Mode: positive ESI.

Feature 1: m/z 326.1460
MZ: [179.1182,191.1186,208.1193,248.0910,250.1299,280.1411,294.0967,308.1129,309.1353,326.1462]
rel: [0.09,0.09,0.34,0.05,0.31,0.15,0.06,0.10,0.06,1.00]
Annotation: Losses from the precursor: CH2O2 to 280.1411. Formula: undetermined. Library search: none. RT = 3.9 min

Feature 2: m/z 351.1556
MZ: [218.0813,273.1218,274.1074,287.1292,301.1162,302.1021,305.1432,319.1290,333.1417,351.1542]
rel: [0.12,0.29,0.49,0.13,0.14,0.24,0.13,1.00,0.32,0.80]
ion: ["C12H12NO3+","C12H19NO6+•","C15H16NO4+ (loss of C2H7NO2)",null,null,"C16H16NO5+ (loss of CH7NO)",null,"C16H19N2O5+ (loss of CH4O)",null,"C17H23N2O6+ (precursor)"]
Annotation: Tentative composition C17H23N2O6+. A better scan would help confirm this. Confidence 0.88. RT = 3.9 min

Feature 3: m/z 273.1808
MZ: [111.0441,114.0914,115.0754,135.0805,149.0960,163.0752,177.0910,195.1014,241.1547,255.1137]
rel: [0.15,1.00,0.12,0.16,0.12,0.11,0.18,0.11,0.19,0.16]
ion: ["C6H7O2+","C6H12NO+","C6H11O2+","C9H11O+","C10H13O+","C10H11O2+","C11H13O2+ (loss of C2H12N2O2)","C11H15O3+ (loss of C2H10N2O)","C12H21N2O3+ (loss of CH4O)",null]
Annotation: [M+H]+ of C13H24N2O4; a weak lead is 5-(6-acetamidohexanoylamino)pentanoic acid, CC(=O)NCCCCCC(=O)NCCCCC(=O)O or something close to it. Confidence 0.51. RT = 3.9 min

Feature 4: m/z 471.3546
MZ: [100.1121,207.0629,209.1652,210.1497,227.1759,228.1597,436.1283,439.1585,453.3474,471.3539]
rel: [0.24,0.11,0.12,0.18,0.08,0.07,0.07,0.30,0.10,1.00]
ion: ["C6H14N+","C9H9N3O3+•","C12H21N2O+","C12H20NO2+","C12H23N2O2+","C12H22NO3+",null,null,null,"C24H47N4O5+ (precursor)"]
Annotation: C24H47N4O5+; most likely C24H46N4O5 as [M+H]+. No structure assigned. Likely class: Fatty Acyls. A better scan would help confirm this. Confidence 0.90. RT = 4.0 min

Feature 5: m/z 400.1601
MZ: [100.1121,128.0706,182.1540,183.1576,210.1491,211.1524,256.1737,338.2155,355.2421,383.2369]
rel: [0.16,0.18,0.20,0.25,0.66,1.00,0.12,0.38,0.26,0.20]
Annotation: The ion is C18H26NO9+. Some main peaks are unassigned, so the spectrum may be mixed. RT = 4.0 min

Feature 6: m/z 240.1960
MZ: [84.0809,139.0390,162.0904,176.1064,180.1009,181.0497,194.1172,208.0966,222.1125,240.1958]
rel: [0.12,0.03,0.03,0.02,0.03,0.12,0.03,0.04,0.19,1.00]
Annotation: Low-mass fragments fit 84.0809 C5H10N+. Commonly read as 84.0809 (lysine or pipecolate immonium), though other structures fit. Formula: undetermined. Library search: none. RT = 4.0 min

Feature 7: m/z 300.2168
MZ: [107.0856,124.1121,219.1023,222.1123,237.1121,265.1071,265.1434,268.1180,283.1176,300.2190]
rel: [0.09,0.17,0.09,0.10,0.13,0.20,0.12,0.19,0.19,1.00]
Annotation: Low-mass fragments fit 124.1121 C8H14N+, 107.0856 C8H11+. Formula: undetermined. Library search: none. RT = 4.1 min

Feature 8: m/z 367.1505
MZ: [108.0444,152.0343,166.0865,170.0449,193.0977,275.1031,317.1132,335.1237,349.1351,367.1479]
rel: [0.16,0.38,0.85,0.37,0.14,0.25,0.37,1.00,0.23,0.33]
ion: ["C6H6NO+","C7H6NO3+","C9H12NO2+","C7H8NO4+","C10H13N2O2+","C14H15N2O4+ (loss of C3H8O3)","C16H17N2O5+ (loss of CH6O2)","C16H19N2O6+ (loss of CH4O)",null,"C17H23N2O7+ (precursor)"]
Annotation: C17H23N2O7+; most likely C17H22N2O7 as [M+H]+. No structure assigned. Confidence 0.81. RT = 4.1 min

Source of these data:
Source given for the study: environmental samples
Acquired on: Q Exactive
Material: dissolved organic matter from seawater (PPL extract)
Extract: solid phase extraction (PPL), methanol
Method: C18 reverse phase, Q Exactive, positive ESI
Study: Lab ETNP 2017 and 2018
Accession: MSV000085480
